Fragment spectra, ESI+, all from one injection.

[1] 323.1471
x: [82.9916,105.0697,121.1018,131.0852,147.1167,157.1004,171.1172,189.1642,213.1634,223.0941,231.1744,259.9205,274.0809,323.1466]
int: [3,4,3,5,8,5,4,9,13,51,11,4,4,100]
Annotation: Small ions: 171.1172 C13H15+, 147.1167 C11H15+, 131.0852 C10H11+, 121.1018 C9H13+, 105.0697 C8H9+. Observed at 4.3 min.

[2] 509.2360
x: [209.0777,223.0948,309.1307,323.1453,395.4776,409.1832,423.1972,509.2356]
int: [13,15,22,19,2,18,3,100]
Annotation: C24H38NaO10+; most likely C24H38O10 as [M+Na]+. No structure assigned. This ion alone may not settle the call. Observed at 5.5 min.
Peak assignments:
- m/z 509.2356 C24H38NaO10+ precursor
- m/z 423.1972 C20H32NaO8+ (C4H6O2 lost)
- m/z 409.1832 C19H30NaO8+
- m/z 323.1453 C15H24NaO6+
- m/z 309.1307 C14H22NaO6+
- m/z 223.0948 C10H16NaO4+
- m/z 209.0777 C9H14NaO4+

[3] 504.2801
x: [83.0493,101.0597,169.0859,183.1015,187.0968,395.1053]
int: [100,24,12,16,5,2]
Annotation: C24H42NO10+; most likely C24H38O10 as [M+NH4]+. No structure assigned. Observed at 5.5 min.
Peak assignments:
- m/z 187.0968 C9H15O4+
- m/z 183.1015 C10H15O3+
- m/z 169.0859 C9H13O3+
- m/z 101.0597 C5H9O2+
- m/z 83.0493 C5H7O+

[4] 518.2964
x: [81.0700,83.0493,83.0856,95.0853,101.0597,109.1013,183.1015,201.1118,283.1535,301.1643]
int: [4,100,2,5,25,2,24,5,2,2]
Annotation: Tentative composition C25H44NO10+. Observed at 5.9 min.
Candidates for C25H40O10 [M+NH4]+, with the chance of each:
- 0.14 CCC1CC(=O)OC(CC)CC(=O)OC(CC)CC(=O)OC(CC)CC(=O)OC(CC)CC(=O)O1
- 0.86 none of these
Peak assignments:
- m/z 201.1118 C10H17O4+
- m/z 183.1015 C10H15O3+
- m/z 101.0597 C5H9O2+
- m/z 95.0853 C7H11+
- m/z 83.0493 C5H7O+
- m/z 81.0700 C6H9+

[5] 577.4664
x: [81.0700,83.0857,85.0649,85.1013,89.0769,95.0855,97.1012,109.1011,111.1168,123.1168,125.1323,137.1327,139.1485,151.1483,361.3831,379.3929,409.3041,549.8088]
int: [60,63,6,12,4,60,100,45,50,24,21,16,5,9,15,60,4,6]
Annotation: Likely CC(O)CCCCCCCCCCCCCCCCCCCCCC(O)CCOC1OC(CO)C(O)C(O)C1O or a close isomer (C32H64O8, [M+H]+). Class: Fatty Acyls. Observed at 6.1 min.
Candidates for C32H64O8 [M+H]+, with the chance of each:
- 0.77 CC(O)CCCCCCCCCCCCCCCCCCCCCC(O)CCOC1OC(CO)C(O)C(O)C1O
- 0.23 none of these
Peak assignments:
- m/z 379.3929 C26H51O+
- m/z 151.1483 C11H19+
- m/z 139.1485 C10H19+
- m/z 137.1327 C10H17+
- m/z 125.1323 C9H17+
- m/z 123.1168 C9H15+
- m/z 111.1168 C8H15+
- m/z 109.1011 C8H13+
- m/z 97.1012 C7H13+
- m/z 95.0855 C7H11+
- m/z 85.1013 C6H13+
- m/z 85.0649 C5H9O+
- m/z 83.0857 C6H11+
- m/z 81.0700 C6H9+

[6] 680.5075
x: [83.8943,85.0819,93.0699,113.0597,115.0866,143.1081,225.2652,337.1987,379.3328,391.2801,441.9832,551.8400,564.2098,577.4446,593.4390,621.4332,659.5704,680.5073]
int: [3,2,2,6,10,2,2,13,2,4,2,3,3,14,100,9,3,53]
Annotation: Tentative composition C37H71NNaO8+. Observed at 7.0 min.
Peak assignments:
- m/z 680.5073 C37H71NNaO8+ precursor
- m/z 621.4332 C34H62NaO8+ (C3H9N lost)
- m/z 391.2801 C22H40NaO4+
- m/z 337.1987 C17H30NaO5+
- m/z 113.0597 C6H9O2+

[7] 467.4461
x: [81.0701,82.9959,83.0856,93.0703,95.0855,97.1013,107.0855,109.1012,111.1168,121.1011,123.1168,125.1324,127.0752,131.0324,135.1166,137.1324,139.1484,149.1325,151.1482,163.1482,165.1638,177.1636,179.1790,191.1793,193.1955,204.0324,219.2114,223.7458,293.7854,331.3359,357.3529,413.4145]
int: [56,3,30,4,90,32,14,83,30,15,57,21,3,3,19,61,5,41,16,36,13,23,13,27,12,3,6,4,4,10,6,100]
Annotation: C30H59O3+; most likely C30H58O3 as [M+H]+. No structure assigned. Class: Fatty Acyls. Observed at 8.6 min.
Peak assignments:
- m/z 413.4145 C30H53+ (3 H2O lost)
- m/z 219.2114 C16H27+
- m/z 193.1955 C14H25+
- m/z 191.1793 C14H23+
- m/z 179.1790 C13H23+
- m/z 177.1636 C13H21+
- m/z 165.1638 C12H21+
- m/z 163.1482 C12H19+
- m/z 151.1482 C11H19+
- m/z 149.1325 C11H17+
- m/z 139.1484 C10H19+
- m/z 137.1324 C10H17+
- m/z 135.1166 C10H15+
- m/z 125.1324 C9H17+
- m/z 123.1168 C9H15+
- m/z 121.1011 C9H13+
- m/z 111.1168 C8H15+
- m/z 109.1012 C8H13+
- m/z 107.0855 C8H11+
- m/z 97.1013 C7H13+
- m/z 95.0855 C7H11+
- m/z 93.0703 C7H9+
- m/z 83.0856 C6H11+
- m/z 81.0701 C6H9+

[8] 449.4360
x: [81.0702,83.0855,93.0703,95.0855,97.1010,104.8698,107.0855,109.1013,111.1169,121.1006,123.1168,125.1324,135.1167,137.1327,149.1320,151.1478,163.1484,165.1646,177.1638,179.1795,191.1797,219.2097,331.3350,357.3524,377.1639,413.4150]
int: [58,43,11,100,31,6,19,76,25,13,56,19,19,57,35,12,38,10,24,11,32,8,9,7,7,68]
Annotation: The ion is C30H57O2+. Observed at 8.6 min.
Peak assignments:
- m/z 413.4150 C30H53+ (2 H2O lost)
- m/z 331.3350 C24H43+
- m/z 219.2097 C16H27+
- m/z 191.1797 C14H23+
- m/z 179.1795 C13H23+
- m/z 177.1638 C13H21+
- m/z 165.1646 C12H21+
- m/z 163.1484 C12H19+
- m/z 151.1478 C11H19+
- m/z 149.1320 C11H17+
- m/z 137.1327 C10H17+
- m/z 135.1167 C10H15+
- m/z 125.1324 C9H17+
- m/z 123.1168 C9H15+
- m/z 121.1006 C9H13+
- m/z 111.1169 C8H15+
- m/z 109.1013 C8H13+
- m/z 107.0855 C8H11+
- m/z 97.1010 C7H13+
- m/z 95.0855 C7H11+
- m/z 93.0703 C7H9+
- m/z 83.0855 C6H11+
- m/z 81.0702 C6H9+

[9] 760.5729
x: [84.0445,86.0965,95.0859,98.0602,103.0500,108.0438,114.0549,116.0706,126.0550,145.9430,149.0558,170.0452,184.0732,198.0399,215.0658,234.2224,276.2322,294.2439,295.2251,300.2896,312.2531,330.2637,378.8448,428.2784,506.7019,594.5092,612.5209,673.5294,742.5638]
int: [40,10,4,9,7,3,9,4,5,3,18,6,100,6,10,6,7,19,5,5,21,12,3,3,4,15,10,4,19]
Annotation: A weak lead: PC 34:2, C42H80NO8P, [M+H]+. The selected precursor is its M+2 isotope peak. Observed at 8.6 min.

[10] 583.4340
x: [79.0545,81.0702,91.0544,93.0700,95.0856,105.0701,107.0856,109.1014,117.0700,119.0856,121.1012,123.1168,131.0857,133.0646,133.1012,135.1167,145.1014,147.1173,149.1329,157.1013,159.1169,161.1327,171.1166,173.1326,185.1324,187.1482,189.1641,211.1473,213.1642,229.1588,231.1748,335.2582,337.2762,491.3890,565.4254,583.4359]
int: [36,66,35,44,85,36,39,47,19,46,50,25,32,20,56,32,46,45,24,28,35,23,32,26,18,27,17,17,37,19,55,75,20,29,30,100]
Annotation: Precursor loses H2O to 565.4254. Ranked ion formulas (unconfirmed): C37H59O5+, score 0.74; C32H59N2O7+, score 0.18. Under C37H59O5+: fragments: 565.4254 C37H57O4+, 491.3890 C34H51O2+, 335.2582 C21H35O3+, 231.1748 C16H23O+, 229.1588 C16H21O+, 213.1642 C16H21+, 211.1473 C16H19+, 189.1641 C14H21+, 187.1482 C14H19+, 185.1324 C14H17+, 173.1326 C13H17+, 171.1166 C13H15+, 161.1327 C12H17+, 159.1169 C12H15+, 157.1013 C12H13+, 149.1329 C11H17+, 147.1173 C11H15+, 145.1014 C11H13+, 135.1167 C10H15+, 133.1012 C10H13+, 133.0646 C9H9O+, 131.0857 C10H11+, 123.1168 C9H15+, 121.1012 C9H13+, 119.0856 C9H11+, 117.0700 C9H9+, 109.1014 C8H13+, 107.0856 C8H11+, 105.0701 C8H9+, 95.0856 C7H11+, 93.0700 C7H9+, 91.0544 C7H7+, 81.0702 C6H9+, 79.0545 C6H7+. Observed at 8.8 min.

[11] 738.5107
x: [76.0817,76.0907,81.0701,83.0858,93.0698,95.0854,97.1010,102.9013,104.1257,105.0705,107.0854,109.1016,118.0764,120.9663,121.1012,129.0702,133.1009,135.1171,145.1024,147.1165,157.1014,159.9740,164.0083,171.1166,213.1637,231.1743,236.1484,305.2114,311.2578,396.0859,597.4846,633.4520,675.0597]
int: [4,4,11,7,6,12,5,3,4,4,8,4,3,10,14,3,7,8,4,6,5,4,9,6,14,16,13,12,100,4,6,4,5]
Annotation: Small ions: 171.1166 C13H15+, 157.1014 C12H13+, 147.1165 C11H15+, 135.1171 C10H15+, 133.1009 C10H13+, 121.1012 C9H13+, 107.0854 C8H11+, 97.1010 C7H13+, 95.0854 C7H11+, 93.0698 C7H9+, 83.0858 C6H11+, 81.0701 C6H9+. Ranked ion formulas (unconfirmed): C48H68NO5+, score 0.16; C41H72NO10+, score 0.09. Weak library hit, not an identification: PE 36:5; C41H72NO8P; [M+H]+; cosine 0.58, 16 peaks. Observed at 9.2 min.

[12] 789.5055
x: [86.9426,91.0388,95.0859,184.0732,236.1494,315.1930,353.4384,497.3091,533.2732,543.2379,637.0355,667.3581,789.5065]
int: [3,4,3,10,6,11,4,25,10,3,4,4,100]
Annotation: Small ions: 95.0859 C7H11+, 91.0388 C3H7O3+. Observed at 9.3 min.

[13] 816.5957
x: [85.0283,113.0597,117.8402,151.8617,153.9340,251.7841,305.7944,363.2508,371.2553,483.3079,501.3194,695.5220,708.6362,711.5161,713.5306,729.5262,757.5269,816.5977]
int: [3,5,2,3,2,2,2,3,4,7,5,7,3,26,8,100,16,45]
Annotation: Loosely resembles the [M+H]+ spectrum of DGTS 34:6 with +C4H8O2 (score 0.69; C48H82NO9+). Observed at 9.4 min.

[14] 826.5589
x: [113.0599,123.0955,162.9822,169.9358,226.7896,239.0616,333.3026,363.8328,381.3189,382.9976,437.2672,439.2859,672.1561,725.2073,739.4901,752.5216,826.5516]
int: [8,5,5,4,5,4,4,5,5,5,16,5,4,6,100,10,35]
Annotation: Tentative composition C50H77NNaO7+. Observed at 9.4 min.
Peak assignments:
- m/z 826.5516 C50H77NNaO7+ precursor
- m/z 439.2859 C28H39O4+
- m/z 113.0599 C6H9O2+

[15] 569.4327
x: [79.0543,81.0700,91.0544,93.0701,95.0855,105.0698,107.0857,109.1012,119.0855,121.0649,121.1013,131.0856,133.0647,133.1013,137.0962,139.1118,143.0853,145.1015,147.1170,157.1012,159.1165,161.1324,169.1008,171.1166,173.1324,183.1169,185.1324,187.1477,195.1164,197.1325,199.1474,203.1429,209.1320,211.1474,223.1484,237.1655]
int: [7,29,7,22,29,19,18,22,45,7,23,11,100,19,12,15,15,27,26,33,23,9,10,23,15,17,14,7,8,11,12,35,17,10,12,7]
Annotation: Tentative composition C40H57O2+. This scan alone may not settle the call. Observed at 9.7 min.
Candidates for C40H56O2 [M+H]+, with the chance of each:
- 0.07 Zeaxanthin, CC(C=CC=C(C)C=CC1=C(C)CC(O)CC1(C)C)=CC=CC=C(C)C=CC=C(C)C=CC1=C(C)CC(O)CC1(C)C
- 0.05 CC(C=CC=C(C)C=CC=C(C)CCCC(C)(C)O)=CC=CC=C(C)C=CC=C(C)C=CC1=C(C)C(=O)CCC1(C)C
- 0.05 Isozeaxanthin, CC(C=CC=C(C)C=CC1=C(C)C(O)CCC1(C)C)=CC=CC=C(C)C=CC=C(C)C=CC1=C(C)C(O)CCC1(C)C
- 0.03 CC(C=CC=C(C)C=CC=C(C)CCC(O)C(C)C)=CC=CC=C(C)C=CC=C(C)C=CC1=C(C)C(=O)CCC1(C)C
- 0.80 none of these
Peak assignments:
- m/z 223.1484 C17H19+
- m/z 211.1474 C16H19+
- m/z 209.1320 C16H17+
- m/z 203.1429 C14H19O+
- m/z 199.1474 C15H19+
- m/z 197.1325 C15H17+
- m/z 195.1164 C15H15+
- m/z 187.1477 C14H19+
- m/z 185.1324 C14H17+
- m/z 183.1169 C14H15+
- m/z 173.1324 C13H17+
- m/z 171.1166 C13H15+
- m/z 169.1008 C13H13+
- m/z 161.1324 C12H17+
- m/z 159.1165 C12H15+
- m/z 157.1012 C12H13+
- m/z 147.1170 C11H15+
- m/z 145.1015 C11H13+
- m/z 143.0853 C11H11+
- m/z 139.1118 C9H15O+
- m/z 137.0962 C9H13O+
- m/z 133.1013 C10H13+
- m/z 133.0647 C9H9O+
- m/z 131.0856 C10H11+
- m/z 121.1013 C9H13+
- m/z 121.0649 C8H9O+
- m/z 119.0855 C9H11+
- m/z 109.1012 C8H13+
- m/z 107.0857 C8H11+
- m/z 105.0698 C8H9+
- m/z 95.0855 C7H11+
- m/z 93.0701 C7H9+
- m/z 91.0544 C7H7+
- m/z 81.0700 C6H9+
- m/z 79.0543 C6H7+

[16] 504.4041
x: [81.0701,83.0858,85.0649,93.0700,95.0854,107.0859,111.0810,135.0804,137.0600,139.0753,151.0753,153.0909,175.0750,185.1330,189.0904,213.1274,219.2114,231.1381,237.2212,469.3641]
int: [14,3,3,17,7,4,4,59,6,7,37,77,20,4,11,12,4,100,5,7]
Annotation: C31H54NO4+; most likely C31H50O4 as [M+NH4]+. No structure assigned. Observed at 9.9 min.
Peak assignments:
- m/z 237.2212 C16H29O+
- m/z 231.1381 C15H19O2+
- m/z 219.2114 C16H27+
- m/z 213.1274 C15H17O+
- m/z 189.0904 C12H13O2+
- m/z 185.1330 C14H17+
- m/z 175.0750 C11H11O2+
- m/z 153.0909 C9H13O2+
- m/z 151.0753 C9H11O2+
- m/z 139.0753 C8H11O2+
- m/z 137.0600 C8H9O2+
- m/z 135.0804 C9H11O+
- m/z 111.0810 C7H11O+
- m/z 95.0854 C7H11+
- m/z 93.0700 C7H9+
- m/z 81.0701 C6H9+

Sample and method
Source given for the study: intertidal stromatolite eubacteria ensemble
Acquired on: Q Exactive
Preparation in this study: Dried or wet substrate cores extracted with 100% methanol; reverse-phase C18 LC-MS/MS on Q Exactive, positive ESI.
Material: stromatolite substrate core
Setting: Middle of pool
Core depth: top
Method: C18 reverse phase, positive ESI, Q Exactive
Extract: methanol (100%)
Time: day 1
Project: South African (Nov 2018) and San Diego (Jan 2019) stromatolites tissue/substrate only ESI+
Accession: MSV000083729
